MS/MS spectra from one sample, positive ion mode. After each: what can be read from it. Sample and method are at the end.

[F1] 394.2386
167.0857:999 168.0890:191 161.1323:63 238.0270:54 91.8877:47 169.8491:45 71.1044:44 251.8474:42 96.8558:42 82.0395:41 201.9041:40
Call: Small ions: 161.1323 C12H17+. Candidate ion formulas, none certain: C25H32NO3+ (37% of fragment height). Observed at 5.9 min.

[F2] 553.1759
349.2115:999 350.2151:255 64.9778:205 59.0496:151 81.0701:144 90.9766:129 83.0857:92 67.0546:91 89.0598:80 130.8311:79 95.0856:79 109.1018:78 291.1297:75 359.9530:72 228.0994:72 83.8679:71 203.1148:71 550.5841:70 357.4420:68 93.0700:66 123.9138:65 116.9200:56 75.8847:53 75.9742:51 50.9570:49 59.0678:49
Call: Small ions: 109.1018 C8H13+, 95.0856 C7H11+, 93.0700 C7H9+, 89.0598 C4H9O2+, 83.0857 C6H11+, 81.0701 C6H9+, 67.0546 C5H7+, 59.0496 C3H7O+. Observed at 6.6 min.

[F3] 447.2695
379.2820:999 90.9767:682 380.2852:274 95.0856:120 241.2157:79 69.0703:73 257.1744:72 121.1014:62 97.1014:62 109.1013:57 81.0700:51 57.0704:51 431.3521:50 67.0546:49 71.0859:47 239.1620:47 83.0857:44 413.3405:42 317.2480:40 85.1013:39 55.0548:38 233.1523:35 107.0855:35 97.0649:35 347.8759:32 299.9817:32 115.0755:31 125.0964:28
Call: Small ions: 121.1014 C9H13+, 109.1013 C8H13+, 97.1014 C7H13+, 95.0856 C7H11+, 81.0700 C6H9+, 69.0703 C5H9+, 57.0704 C4H9+. Observed at 6.6 min.

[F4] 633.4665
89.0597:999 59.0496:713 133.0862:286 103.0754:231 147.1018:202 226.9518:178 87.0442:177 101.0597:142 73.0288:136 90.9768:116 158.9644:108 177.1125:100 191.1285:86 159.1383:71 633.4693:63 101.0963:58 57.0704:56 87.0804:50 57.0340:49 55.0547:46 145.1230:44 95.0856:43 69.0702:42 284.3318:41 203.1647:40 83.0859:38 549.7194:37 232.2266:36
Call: Small ions: 159.1383 C9H19O2+, 147.1018 C7H15O3+, 133.0862 C6H13O3+, 103.0754 C5H11O2+, 101.0963 C6H13O+, 101.0597 C5H9O2+, 89.0597 C4H9O2+, 87.0442 C4H7O2+, 73.0288 C3H5O2+, 59.0496 C3H7O+, 57.0704 C4H9+. Commonly read as 133.0862 (polyethylene glycol unit), 89.0597 (polyethylene glycol unit), though other structures fit. Observed at 6.9 min.

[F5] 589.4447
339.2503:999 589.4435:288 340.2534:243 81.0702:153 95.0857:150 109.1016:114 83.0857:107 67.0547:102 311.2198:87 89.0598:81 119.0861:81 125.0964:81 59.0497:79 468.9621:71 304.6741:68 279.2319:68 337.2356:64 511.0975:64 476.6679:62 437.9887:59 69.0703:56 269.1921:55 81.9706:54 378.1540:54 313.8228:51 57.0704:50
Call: Small ions: 125.0964 C8H13O+, 119.0861 C9H11+, 109.1016 C8H13+, 95.0857 C7H11+, 89.0598 C4H9O2+, 83.0857 C6H11+, 81.0702 C6H9+, 69.0703 C5H9+, 67.0547 C5H7+, 59.0497 C3H7O+, 57.0704 C4H9+. Observed at 7.0 min.

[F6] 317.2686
81.0700:999[C6H9+] 69.0702:936[C5H9+] 83.0857:898[C6H11+] 95.0855:819[C7H11+] 97.1012:805[C7H13+] 57.0704:656[C4H9+] 71.0858:618[C5H11+] 109.1015:599[C8H13+] 245.2268:439[C18H29+ (H8O4 lost)] 97.0649:407[C6H9O+] 123.1169:406[C9H15+] 111.1169:400[C8H15+] 55.0547:372[C4H7+] 67.0546:328[C5H7+] 121.1014:298[C9H13+] 101.0598:292[C5H9O2+] 161.1324:277[C12H17+] 147.1171:263[C11H15+] 155.1433:247[C10H19O+] 85.1013:246[C6H13+] 107.0856:224[C8H11+] 263.2373:223[C18H31O+ (3 H2O lost)] 141.1278:221[C9H17O+] 137.1330:215[C10H17+] 123.0806:214[C8H11O+] 133.1017:213[C10H13+] 175.1482:194 137.0965:188[C9H13O+]
Call: Likely 9,10-Dihydroxystearic acid, CCCCCCCCC(O)C(O)CCCCCCCC(=O)O or a close isomer (C18H36O4, [M+H]+). (p = 0.82). Observed at 7.6 min.

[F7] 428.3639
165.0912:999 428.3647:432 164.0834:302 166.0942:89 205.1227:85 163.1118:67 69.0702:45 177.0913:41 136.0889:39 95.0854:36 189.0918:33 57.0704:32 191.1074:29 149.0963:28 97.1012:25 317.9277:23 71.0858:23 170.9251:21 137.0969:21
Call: Small ions: 165.0912 C10H13O2+, 163.1118 C11H15O+. Observed at 8.1 min.

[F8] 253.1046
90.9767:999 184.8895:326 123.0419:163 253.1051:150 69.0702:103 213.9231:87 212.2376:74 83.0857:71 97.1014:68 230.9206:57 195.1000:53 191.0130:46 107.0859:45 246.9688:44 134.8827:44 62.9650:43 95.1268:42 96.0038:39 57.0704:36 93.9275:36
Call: Small ions: 97.1014 C7H13+, 83.0857 C6H11+, 69.0702 C5H9+. Observed at 8.4 min.

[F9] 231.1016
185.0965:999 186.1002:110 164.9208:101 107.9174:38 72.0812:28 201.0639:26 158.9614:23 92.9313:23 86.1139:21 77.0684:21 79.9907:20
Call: Precursor loses CH2O2 to 185.0965. Candidate ion formulas, none certain: C14H15O3+ (33% of fragment height). The first would be C14H14O3 as [M+H]+. Observed at 9.6 min.

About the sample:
Organism: Homo sapiens
Acquired on: Q Exactive
Study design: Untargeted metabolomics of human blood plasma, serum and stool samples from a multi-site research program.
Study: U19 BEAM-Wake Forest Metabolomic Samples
Keywords: Serum, Plasma, Fecal
